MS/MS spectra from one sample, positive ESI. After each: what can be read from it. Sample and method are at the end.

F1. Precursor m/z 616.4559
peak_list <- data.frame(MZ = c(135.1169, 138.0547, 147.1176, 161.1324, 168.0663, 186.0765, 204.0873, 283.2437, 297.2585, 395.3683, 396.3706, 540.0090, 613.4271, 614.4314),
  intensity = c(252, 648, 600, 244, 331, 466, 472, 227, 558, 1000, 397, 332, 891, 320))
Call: By mass alone: 161.1324 C12H17+, 138.0547 C7H8NO2+, 135.1169 C10H15+. tR 543 s.

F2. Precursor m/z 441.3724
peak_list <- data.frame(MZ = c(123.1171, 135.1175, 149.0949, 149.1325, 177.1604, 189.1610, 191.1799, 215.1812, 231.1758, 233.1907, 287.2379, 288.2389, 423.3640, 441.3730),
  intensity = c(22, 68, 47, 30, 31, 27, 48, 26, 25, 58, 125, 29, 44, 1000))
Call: [M+H]+ of C30H48O2, probably 11-oxo-alpha-amyrin, CC1CCC2(C)CCC3(C)C(=CC(=O)C4C5(C)CCC(O)C(C)(C)C5CCC43C)C2C1C. Likely class: Prenol lipids. Estimated probability 0.72. tR 567 s.
Peak assignments: m/z 441.3730 C30H49O2+ (precursor) | m/z 287.2379 C20H31O+ | m/z 233.1907 C16H25O+ | m/z 191.1799 C14H23+ | m/z 149.1325 C11H17+ | m/z 135.1175 C10H15+ | m/z 123.1171 C9H15+
Candidates for C30H48O2 [M+H]+, with the chance of each: 0.72 11-oxo-alpha-amyrin, CC1CCC2(C)CCC3(C)C(=CC(=O)C4C5(C)CCC(O)C(C)(C)C5CCC43C)C2C1C | 0.16 11-oxo-beta-amyrin, CC1(C)CCC2(C)CCC3(C)C(=CC(=O)C4C5(C)CCC(O)C(C)(C)C5CCC43C)C2C1 | 0.12 other

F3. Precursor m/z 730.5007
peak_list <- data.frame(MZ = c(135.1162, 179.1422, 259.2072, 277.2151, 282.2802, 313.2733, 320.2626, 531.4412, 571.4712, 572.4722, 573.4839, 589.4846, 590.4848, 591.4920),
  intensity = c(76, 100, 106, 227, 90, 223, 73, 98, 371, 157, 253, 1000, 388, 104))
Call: Best ion formula, uncertain: C39H73NO9P+. Likely class: Glycerophospholipids. Estimated probability 0.86. tR 576 s.
Peak assignments: m/z 589.4846 C37H65O5+ | m/z 571.4712 C37H63O4+ | m/z 531.4412 C34H59O4+ | m/z 313.2733 C19H37O3+ | m/z 282.2802 C18H36NO+ | m/z 179.1422 C12H19O+ | m/z 135.1162 C10H15+

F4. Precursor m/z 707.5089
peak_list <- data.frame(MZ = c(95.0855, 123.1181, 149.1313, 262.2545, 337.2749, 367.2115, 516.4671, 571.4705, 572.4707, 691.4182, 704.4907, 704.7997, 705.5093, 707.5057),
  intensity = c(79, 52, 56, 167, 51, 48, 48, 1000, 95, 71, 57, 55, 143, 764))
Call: Best ion formula, uncertain: C39H72NaO9+. Another ion of the same compound would help confirm this. Estimated probability 0.56. tR 603 s.
Peak assignments: m/z 707.5057 C39H72NaO9+ (precursor) | m/z 367.2115 C20H31O6+ | m/z 337.2749 C21H37O3+ | m/z 95.0855 C7H11+

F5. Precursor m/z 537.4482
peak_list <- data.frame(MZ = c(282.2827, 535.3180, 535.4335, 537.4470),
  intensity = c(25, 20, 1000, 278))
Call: Ion formula C31H62NaO5+; adduct and structure open. Another ion of the same compound would help confirm this. tR 614 s.

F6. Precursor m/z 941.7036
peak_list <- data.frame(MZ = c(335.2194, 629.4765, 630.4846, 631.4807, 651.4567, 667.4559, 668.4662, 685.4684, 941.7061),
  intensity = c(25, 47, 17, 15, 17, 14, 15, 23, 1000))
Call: Likely formula C55H98O10 ([M+Na]+, ion C55H98NaO10+). Likely class: Glycerolipids. Estimated probability 0.82. tR 683 s.
Peak assignments: m/z 941.7061 C55H98NaO10+ (precursor) | m/z 667.4559 C39H64NaO7+ | m/z 335.2194 C18H32NaO4+

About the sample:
Source given for the study: food metagenome
MS platform: maXis
Preparation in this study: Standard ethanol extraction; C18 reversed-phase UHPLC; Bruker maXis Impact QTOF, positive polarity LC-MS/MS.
Extract: ethanol
Method: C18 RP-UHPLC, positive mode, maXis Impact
Dataset: GFOP - Food - Plate11 grain nut
